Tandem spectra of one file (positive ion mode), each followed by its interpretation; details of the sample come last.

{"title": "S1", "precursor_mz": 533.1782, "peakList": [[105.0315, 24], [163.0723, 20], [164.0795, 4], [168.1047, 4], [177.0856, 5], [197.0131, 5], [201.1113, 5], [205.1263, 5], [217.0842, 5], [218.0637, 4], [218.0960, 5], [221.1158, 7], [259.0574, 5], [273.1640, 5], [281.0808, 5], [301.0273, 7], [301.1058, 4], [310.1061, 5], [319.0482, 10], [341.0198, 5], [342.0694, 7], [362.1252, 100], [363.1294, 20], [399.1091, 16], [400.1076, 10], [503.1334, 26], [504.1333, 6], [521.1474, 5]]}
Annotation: Best ion formula, uncertain: C30H29O9+. This ion alone may not settle the call. Confidence 0.60. Eluted at 6.1 min.
Fragment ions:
  105.0315 = C7H5O+
  201.1113 = C10H17O4+
  217.0842 = C13H13O3+
  221.1158 = C13H17O3+
  259.0574 = C14H11O5+
  273.1640 = C21H21+
  281.0808 = C17H13O4+
  301.1058 = C17H17O5+
  399.1091 = C21H19O8+
  503.1334 = C28H23O9+ (C2H6 lost)

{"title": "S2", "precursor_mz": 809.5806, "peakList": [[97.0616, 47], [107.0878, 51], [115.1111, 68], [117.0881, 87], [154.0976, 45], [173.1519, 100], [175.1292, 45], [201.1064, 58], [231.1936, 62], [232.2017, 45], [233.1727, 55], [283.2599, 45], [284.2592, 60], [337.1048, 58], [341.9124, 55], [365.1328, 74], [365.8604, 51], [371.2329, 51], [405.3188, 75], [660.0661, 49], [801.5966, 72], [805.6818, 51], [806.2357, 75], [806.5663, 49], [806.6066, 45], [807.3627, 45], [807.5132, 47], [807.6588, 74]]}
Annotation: A weak lead: PE 40:6, C45H78NO8P, [M+NH4]+. Eluted at 9.3 min.

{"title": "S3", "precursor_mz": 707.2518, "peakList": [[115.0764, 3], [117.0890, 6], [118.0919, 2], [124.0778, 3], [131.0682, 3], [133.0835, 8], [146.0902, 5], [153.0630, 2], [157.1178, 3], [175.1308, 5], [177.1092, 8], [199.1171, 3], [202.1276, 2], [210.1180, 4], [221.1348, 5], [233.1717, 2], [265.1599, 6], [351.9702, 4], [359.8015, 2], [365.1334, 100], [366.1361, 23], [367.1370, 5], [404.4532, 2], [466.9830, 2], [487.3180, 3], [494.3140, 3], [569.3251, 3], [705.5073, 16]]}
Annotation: Best ion formula, uncertain: C32H44NaO16+. Confidence 0.81. Eluted at 7.9 min.
Fragment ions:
  117.0890 = C6H13O2+
  133.0835 = C6H13O3+
  175.1308 = C9H19O3+
  177.1092 = C8H17O4+
  221.1348 = C10H21O5+

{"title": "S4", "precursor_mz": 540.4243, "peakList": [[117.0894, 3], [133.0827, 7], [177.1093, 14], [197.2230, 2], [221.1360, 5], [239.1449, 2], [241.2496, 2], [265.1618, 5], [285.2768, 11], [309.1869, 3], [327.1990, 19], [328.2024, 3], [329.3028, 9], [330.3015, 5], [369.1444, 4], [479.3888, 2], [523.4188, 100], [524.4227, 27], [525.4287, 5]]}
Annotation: Best ion formula, uncertain: C31H58NO6+. The call may need more than this one scan. Confidence 0.64. Eluted at 7.3 min.
Fragment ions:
  265.1618 = C12H25O6+
  285.2768 = C18H37O2+
  329.3028 = C20H41O3+
  330.3015 = C19H40NO3+

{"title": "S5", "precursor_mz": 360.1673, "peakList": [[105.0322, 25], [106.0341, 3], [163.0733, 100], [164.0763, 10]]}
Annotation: Best ion formula, uncertain: C16H26NO8+. A better scan would help confirm this. Confidence 0.74. Eluted at 9.7 min.
Fragment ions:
  105.0322 = C7H5O+
  163.0733 = C10H11O2+

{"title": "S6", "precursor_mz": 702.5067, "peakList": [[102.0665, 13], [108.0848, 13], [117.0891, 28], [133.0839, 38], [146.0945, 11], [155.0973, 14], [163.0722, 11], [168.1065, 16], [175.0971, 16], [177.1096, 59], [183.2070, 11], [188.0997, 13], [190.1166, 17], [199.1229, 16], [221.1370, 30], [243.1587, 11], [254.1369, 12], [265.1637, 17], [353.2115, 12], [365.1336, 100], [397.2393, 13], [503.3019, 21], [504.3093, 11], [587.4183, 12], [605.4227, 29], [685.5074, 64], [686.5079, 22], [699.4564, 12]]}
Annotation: Best ion formula, uncertain: C38H73NO8P+. The call may need more than this one scan. Confidence 0.62. Eluted at 6.6 min.
Fragment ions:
  117.0891 = C6H13O2+
  146.0945 = C10H12N+
  175.0971 = C8H15O4+
  243.1587 = C13H23O4+
  254.1369 = C13H20NO4+
  504.3093 = C25H47NO7P+
  587.4183 = C36H60O4P+

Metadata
Species: Homo sapiens
Mass spectrometer: maXis
Material: skin swab
Dataset: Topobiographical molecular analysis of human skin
